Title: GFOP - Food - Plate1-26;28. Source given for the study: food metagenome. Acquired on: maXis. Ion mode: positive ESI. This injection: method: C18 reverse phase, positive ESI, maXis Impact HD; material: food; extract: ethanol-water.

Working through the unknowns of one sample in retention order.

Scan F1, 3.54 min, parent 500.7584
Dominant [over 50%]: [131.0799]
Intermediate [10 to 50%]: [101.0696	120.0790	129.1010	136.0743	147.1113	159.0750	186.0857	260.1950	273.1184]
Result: By mass alone: 159.0750 C6H11N2O3+, 147.1113 C6H15N2O2+, 131.0799 C5H11N2O2+, 101.0696 C4H9N2O+. No confident formula. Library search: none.

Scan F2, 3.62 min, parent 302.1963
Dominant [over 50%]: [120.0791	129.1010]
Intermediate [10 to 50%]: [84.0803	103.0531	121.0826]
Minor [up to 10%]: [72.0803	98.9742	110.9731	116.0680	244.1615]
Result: C15H28NO5+; most likely C15H27NO5 as [M+H]+. No structure assigned. This scan alone may not settle the call.
Annotated peaks: 120.0791: C8H10N+ | 103.0531: C8H7+ | 84.0803: C5H10N+

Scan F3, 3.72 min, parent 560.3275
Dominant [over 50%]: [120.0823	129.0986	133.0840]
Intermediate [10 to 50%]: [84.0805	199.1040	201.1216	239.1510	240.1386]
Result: Ion formula C24H50NO13+; adduct and structure open. This scan alone may not settle the call.

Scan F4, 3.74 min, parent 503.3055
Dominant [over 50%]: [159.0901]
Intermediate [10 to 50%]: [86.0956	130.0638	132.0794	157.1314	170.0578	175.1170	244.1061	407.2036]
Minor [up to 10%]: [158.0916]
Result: By mass alone: 159.0901 C10H11N2+, 132.0794 C9H10N+, 130.0638 C9H8N+, 86.0956 C5H12N+. No confident formula. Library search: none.

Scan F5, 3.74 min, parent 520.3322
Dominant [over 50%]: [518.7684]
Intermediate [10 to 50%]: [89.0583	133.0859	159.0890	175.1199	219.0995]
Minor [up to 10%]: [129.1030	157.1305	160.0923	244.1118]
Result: Ion formula C22H50NO12+; adduct and structure open. This scan alone may not settle the call.

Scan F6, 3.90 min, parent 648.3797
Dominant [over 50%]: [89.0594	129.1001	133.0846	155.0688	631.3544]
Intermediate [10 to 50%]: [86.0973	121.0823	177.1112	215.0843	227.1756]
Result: C28H58NO15+; most likely C28H54O15 as [M+NH4]+. No structure assigned. This scan alone may not settle the call.
Annotated peaks: 215.0843: C17H11+ | 177.1112: C8H17O4+ | 155.0688: C8H11O3+ | 133.0846: C6H13O3+ | 89.0594: C4H9O2+
Ranked candidates for C28H54O15 [M+NH4]+: OCCOCCOCCOCCOCCOCCOC1COC2C(OCCOCCOCCOCCOCCO)COC12 (in silico) 7% | O=C(O)CCCCC(=O)OCCOCCOCCOCCOCCOCCOCCOCCOCCOCCOCCO 4% | not listed 89%

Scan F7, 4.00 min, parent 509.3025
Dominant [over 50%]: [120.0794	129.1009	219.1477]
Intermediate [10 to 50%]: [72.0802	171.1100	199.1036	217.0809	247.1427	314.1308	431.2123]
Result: By mass alone: 120.0794 C8H10N+, 72.0802 C4H10N+. No confident formula. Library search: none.

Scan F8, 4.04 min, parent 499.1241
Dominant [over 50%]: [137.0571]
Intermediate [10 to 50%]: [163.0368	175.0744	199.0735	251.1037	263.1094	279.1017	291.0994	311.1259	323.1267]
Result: Ion formula C25H23O11+; adduct and structure open. Class: Organooxygen compounds. This scan alone may not settle the call.
Annotated peaks: 323.1267: C20H19O4+ | 311.1259: C19H19O4+ | 291.0994: C19H15O3+ | 251.1037: C17H15O2+ | 199.0735: C13H11O2+ | 175.0744: C11H11O2+ | 163.0368: C9H7O3+

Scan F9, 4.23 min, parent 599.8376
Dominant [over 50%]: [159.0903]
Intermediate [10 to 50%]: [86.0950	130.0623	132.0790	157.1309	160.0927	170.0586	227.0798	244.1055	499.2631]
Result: By mass alone: 159.0903 C10H11N2+, 132.0790 C9H10N+, 86.0950 C5H12N+. No confident formula. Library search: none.

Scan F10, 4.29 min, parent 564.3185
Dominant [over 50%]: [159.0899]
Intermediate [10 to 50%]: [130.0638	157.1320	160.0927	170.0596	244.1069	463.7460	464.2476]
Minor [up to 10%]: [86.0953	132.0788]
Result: Ion formula probably C27H50NO9S+. The call may need more than this one scan.

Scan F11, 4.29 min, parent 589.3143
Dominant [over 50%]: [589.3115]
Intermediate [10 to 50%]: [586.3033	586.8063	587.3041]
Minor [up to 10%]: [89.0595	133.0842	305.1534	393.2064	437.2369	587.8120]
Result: By mass alone: 89.0595 C4H9O2+. No confident formula. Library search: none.

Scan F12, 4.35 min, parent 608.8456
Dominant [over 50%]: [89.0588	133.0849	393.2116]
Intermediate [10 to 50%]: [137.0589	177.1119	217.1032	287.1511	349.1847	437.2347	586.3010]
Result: By mass alone: 89.0588 C4H9O2+. No confident formula. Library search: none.

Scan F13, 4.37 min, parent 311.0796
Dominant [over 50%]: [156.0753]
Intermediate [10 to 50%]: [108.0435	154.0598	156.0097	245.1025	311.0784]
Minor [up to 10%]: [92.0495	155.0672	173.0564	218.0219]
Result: [M+H]+ of C12H14N4O4S, probably Sulfadimethoxine, COc1cc(NS(=O)(=O)c2ccc(N)cc2)nc(OC)n1.
Annotated peaks: 311.0784: precursor | 245.1025: C12H13N4O2+ (H2O2S lost) | 218.0219: C6H8N3O4S+ (*S(=O)(=O)Nc1cc(OC)nc(OC)n1) | 156.0753: C6H10N3O2+ (*Nc1cc(OC)nc(OC)n1) | 156.0097: C6H6NO2S+ (*S(=O)(=O)c1ccc(N)cc1) | 154.0598: C6H8N3O2+ (*Nc1cc(OC)nc(OC)n1) | 108.0435: C6H6NO+ | 92.0495: C6H6N+ (*c1ccc(N)cc1)
Ranked candidates for C12H14N4O4S [M+H]+: Sulfadimethoxine, COc1cc(NS(=O)(=O)c2ccc(N)cc2)nc(OC)n1 79% | sulphamoprine, COc1cc(OC)nc(NS(=O)(=O)c2ccc(N)cc2)n1 9% | Sulfadoxine, COc1ncnc(NS(=O)(=O)c2ccc(N)cc2)c1OC 5% | not listed 7%

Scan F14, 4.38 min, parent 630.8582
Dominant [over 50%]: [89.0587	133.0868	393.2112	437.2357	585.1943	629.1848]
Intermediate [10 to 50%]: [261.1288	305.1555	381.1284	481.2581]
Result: By mass alone: 89.0587 C4H9O2+. No confident formula. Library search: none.

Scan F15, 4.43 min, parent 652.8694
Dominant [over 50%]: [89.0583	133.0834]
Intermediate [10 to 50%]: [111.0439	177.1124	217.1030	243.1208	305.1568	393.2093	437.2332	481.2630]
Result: By mass alone: 111.0439 C6H7O2+, 89.0583 C4H9O2+. No confident formula. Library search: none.

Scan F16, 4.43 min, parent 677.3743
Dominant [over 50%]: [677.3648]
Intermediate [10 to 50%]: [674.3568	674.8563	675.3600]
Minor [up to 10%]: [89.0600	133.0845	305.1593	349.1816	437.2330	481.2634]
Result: Ion formula probably C33H53N6O7S+. This scan alone may not settle the call.

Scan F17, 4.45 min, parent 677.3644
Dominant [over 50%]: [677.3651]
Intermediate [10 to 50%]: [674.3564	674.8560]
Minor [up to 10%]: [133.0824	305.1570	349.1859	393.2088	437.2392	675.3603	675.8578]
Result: Ion formula probably C33H53N6O7S+. This scan alone may not settle the call.

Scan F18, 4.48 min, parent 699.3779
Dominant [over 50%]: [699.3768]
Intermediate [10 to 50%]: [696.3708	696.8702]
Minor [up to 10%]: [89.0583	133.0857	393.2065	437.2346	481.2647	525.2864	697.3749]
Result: By mass alone: 133.0857 C6H13O3+, 89.0583 C4H9O2+. No confident formula. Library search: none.

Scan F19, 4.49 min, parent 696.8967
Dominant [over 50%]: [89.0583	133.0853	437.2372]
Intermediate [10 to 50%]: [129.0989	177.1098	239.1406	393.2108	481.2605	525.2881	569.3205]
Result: By mass alone: 133.0853 C6H13O3+, 89.0583 C4H9O2+. No confident formula. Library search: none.

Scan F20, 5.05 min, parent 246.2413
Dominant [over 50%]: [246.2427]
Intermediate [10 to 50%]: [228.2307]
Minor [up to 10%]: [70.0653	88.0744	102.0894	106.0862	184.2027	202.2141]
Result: Ranked ion formulas (unconfirmed): C14H32NO2+ (88% of fragment height). If right, neutral C14H31NO2, [M+H]+. Assuming C14H32NO2+: assigned ions: 228.2307 C14H30NO+, 202.2141 C12H28NO+, 106.0862 C4H12NO2+, 102.0894 C5H12NO+, 88.0744 C4H10NO+, 70.0653 C4H8N+. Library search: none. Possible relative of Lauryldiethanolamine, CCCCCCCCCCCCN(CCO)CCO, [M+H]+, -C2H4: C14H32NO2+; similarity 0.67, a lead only.

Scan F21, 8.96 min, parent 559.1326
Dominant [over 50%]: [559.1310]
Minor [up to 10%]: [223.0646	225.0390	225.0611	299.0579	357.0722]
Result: Likely siloxane background ion. This scan alone may not settle the call.

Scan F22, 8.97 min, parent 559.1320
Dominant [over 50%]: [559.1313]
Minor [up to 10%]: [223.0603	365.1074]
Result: Likely siloxane background ion. This scan alone may not settle the call.

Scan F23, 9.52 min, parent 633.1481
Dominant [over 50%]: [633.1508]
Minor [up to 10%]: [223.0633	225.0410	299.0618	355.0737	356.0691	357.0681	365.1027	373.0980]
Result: Likely siloxane background ion.

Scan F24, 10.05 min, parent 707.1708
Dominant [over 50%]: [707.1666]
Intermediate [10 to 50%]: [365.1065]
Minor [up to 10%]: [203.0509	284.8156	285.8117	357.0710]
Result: Likely siloxane background ion. This scan alone may not settle the call.

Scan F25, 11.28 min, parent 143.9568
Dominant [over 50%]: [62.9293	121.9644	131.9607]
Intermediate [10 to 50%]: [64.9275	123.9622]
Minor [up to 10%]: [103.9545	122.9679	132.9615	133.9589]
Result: Likely inorganic or metal-containing ion.

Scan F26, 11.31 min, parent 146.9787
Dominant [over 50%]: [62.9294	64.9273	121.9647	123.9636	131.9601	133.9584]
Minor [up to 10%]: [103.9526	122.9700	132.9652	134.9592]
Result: Likely inorganic or metal-containing ion.

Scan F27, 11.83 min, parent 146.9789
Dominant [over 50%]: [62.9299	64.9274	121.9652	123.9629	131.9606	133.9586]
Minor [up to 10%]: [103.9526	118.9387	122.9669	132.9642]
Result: Likely inorganic or metal-containing ion.

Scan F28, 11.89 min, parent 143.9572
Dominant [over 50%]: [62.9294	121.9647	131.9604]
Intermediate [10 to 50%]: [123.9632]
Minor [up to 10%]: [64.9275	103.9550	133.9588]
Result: Likely inorganic or metal-containing ion.

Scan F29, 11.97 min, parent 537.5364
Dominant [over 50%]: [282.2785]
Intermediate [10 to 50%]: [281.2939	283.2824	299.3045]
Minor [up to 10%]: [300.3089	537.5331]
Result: [M+H]+ of C34H68N2O2; a weak lead is N-[2-(hexadecanoylamino)ethyl]hexadecanamide, CCCCCCCCCCCCCCCC(=O)NCCNC(=O)CCCCCCCCCCCCCCC or something close to it. Class: Fatty Acyls.
Annotated peaks: 537.5331: precursor | 299.3045: C18H39N2O+ | 282.2785: C18H36NO+ | 281.2939: C18H37N2+
Ranked candidates for C34H68N2O2 [M+H]+: N-[2-(hexadecanoylamino)ethyl]hexadecanamide, CCCCCCCCCCCCCCCC(=O)NCCNC(=O)CCCCCCCCCCCCCCC 68% | not listed 32%

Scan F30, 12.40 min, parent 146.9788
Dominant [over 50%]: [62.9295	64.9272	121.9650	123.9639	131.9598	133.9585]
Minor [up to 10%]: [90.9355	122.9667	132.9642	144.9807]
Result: Likely inorganic or metal-containing ion.

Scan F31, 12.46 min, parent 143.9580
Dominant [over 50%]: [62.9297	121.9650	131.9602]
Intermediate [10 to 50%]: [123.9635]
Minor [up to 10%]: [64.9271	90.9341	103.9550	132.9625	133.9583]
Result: Likely inorganic or metal-containing ion.

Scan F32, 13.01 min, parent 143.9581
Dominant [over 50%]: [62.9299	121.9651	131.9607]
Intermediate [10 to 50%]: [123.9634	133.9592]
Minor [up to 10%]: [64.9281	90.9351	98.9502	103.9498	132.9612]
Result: Likely inorganic or metal-containing ion.

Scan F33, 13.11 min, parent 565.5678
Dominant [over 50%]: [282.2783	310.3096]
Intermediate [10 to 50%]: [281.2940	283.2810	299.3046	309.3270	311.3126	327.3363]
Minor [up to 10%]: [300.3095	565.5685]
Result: [M+H]+ of C36H72N2O2; a weak lead is N-[2-(hexadecanoylamino)ethyl]octadecanamide, CCCCCCCCCCCCCCCCCC(=O)NCCNC(=O)CCCCCCCCCCCCCCC or something close to it. Class: Fatty Acyls.
Annotated peaks: 565.5685: precursor | 327.3363: C20H43N2O+ | 310.3096: C20H40NO+ | 299.3046: C18H39N2O+ | 282.2783: C18H36NO+ | 281.2940: C18H37N2+
Ranked candidates for C36H72N2O2 [M+H]+: N-[2-(hexadecanoylamino)ethyl]octadecanamide, CCCCCCCCCCCCCCCCCC(=O)NCCNC(=O)CCCCCCCCCCCCCCC 64% | not listed 36%

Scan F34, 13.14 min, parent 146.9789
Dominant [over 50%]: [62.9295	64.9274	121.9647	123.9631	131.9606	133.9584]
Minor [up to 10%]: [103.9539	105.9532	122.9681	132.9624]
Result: Likely inorganic or metal-containing ion.
